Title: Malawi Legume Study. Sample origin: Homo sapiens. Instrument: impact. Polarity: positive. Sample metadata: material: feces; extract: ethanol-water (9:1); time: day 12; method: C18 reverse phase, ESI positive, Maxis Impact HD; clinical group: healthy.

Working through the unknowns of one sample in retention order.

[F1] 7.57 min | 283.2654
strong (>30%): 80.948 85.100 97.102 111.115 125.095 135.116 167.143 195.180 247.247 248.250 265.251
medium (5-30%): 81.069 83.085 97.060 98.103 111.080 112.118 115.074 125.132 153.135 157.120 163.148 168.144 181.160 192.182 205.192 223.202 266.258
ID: Tentative composition C18H35O2+.

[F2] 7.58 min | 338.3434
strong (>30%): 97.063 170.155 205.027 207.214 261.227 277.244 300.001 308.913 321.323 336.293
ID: Tentative composition C22H44NO+. A better scan would help confirm this.

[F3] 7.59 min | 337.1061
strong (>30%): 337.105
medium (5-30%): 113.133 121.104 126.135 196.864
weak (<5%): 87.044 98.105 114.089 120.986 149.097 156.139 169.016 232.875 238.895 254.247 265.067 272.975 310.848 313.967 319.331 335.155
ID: Tentative composition C18H18NaO5+. Another ion of the same compound would help confirm this.

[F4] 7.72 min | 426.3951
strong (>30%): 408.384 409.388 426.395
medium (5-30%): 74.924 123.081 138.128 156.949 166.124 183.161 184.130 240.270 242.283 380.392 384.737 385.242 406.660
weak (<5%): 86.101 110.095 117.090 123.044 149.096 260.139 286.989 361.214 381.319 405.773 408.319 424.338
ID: Likely formula C26H51NO3 ([M+H]+, ion C26H52NO3+). A better scan would help confirm this.
Assigned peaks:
  426.395: precursor
  408.384: C26H50NO2+ loss of H2O
  242.283: C16H36N+
  240.270: C16H34N+
  149.096: C10H13O+
  138.128: C9H16N+
  123.081: C8H11O+
  123.044: C7H7O2+
  117.090: C6H13O2+

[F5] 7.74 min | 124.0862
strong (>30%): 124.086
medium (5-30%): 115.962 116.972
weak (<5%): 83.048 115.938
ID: Composition C6H10N3+; not identified further. A better scan would help confirm this.

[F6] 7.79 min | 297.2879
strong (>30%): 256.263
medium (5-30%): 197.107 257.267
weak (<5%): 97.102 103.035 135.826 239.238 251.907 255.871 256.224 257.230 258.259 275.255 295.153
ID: Tentative composition C18H37N2O+. A better scan would help confirm this.
Assigned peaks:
  256.263: C16H34NO+ loss of C2H3N

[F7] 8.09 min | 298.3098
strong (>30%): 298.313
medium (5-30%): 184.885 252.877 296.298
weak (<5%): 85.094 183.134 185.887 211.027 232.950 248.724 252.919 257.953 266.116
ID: Tentative composition C19H40NO+.

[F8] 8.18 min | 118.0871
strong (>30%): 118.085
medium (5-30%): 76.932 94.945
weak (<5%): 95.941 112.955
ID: Tentative composition C5H12NO2+. A better scan would help confirm this.

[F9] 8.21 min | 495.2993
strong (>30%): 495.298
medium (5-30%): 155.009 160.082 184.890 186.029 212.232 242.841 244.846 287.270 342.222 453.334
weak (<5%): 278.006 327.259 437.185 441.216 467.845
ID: Composition C29H45NaO3P+; not identified further. Another ion of the same compound would help confirm this.

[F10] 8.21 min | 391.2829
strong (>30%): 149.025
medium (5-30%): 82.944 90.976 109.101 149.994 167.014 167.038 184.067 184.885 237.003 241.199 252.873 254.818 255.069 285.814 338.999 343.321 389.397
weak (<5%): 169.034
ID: Likely formula C24H38O4 ([M+H]+, ion C24H39O4+). Likely class: Benzene and substituted derivatives.
Ranked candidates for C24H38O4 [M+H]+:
  0.10 2-hexadecoxycarbonylbenzoic acid, CCCCCCCCCCCCCCCCOC(=O)c1ccccc1C(=O)O
  0.05 Dioctyl Phthalate, CCCCCCCCOC(=O)c1ccccc1C(=O)OCCCCCCCC
  0.85 none of these
Assigned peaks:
  149.025: C8H5O3+
  109.101: C8H13+

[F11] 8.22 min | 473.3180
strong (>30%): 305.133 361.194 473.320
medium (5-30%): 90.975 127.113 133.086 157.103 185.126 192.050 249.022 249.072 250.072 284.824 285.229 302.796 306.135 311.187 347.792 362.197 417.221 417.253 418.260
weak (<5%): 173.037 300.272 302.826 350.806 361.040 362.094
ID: Likely formula C29H45O3P ([M+H]+, ion C29H46O3P+). Likely class: Benzene and substituted derivatives. A better scan would help confirm this.
Ranked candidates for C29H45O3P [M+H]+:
  0.17 bis(2,4-ditert-butylphenyl) methyl phosphite, COP(Oc1ccc(C(C)(C)C)cc1C(C)(C)C)Oc1ccc(C(C)(C)C)cc1C(C)(C)C
  0.15 CC(C)(C)c1ccc(OP(C)(=O)Oc2ccc(C(C)(C)C)cc2C(C)(C)C)c(C(C)(C)C)c1
  0.68 none of these
Assigned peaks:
  473.320: precursor
  417.253: C25H38O3P+ loss of C4H8
  361.194: C21H30O3P+
  173.037: C7H10O3P+

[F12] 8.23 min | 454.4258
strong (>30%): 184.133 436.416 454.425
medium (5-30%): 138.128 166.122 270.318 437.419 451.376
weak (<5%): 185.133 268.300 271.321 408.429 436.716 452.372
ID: Tentatively 10-(octadecylamino)-10-oxodecanoic acid, CCCCCCCCCCCCCCCCCCNC(=O)CCCCCCCCC(=O)O or a related isomer (C28H55NO3, [M+H]+). Likely class: Fatty Acyls.
Ranked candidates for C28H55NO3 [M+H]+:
  0.64 10-(octadecylamino)-10-oxodecanoic acid, CCCCCCCCCCCCCCCCCCNC(=O)CCCCCCCCC(=O)O
  0.36 none of these
Assigned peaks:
  454.425: precursor
  436.416: C28H54NO2+ loss of H2O
  270.318: C18H40N+
  185.133: C14H17+
  184.133: C10H18NO2+
  166.122: C10H16NO+
  138.128: C9H16N+

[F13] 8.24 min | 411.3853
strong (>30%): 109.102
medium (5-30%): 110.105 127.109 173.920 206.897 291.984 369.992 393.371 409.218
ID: Tentative composition C26H51O3+. A better scan would help confirm this.
Assigned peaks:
  393.371: C26H49O2+ loss of H2O
  109.102: C8H13+

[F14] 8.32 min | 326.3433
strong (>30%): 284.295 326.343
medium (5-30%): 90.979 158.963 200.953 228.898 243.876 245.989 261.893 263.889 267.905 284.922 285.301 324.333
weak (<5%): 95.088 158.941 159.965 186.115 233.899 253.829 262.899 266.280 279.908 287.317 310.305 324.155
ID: Tentative composition C21H44NO+. A better scan would help confirm this.

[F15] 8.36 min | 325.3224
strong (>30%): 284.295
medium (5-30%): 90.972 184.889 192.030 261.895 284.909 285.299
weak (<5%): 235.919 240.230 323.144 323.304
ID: Tentative composition C20H41N2O+. A better scan would help confirm this.
Assigned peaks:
  284.295: C18H38NO+ loss of C2H3N

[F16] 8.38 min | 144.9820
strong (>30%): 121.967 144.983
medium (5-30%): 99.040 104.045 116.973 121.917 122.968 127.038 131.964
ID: Reads as inorganic or metal-containing ion.

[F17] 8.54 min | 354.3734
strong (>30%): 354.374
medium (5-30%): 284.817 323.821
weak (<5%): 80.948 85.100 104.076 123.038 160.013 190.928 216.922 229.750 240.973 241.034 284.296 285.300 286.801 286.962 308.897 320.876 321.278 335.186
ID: Tentative composition C23H48NO+. A better scan would help confirm this.

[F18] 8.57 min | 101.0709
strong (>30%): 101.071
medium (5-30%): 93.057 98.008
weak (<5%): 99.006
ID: Tentative composition C4H9N2O+.

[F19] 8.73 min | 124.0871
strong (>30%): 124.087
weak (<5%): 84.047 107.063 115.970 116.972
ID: Likely formula C6H9N3 ([M+H]+, ion C6H10N3+).
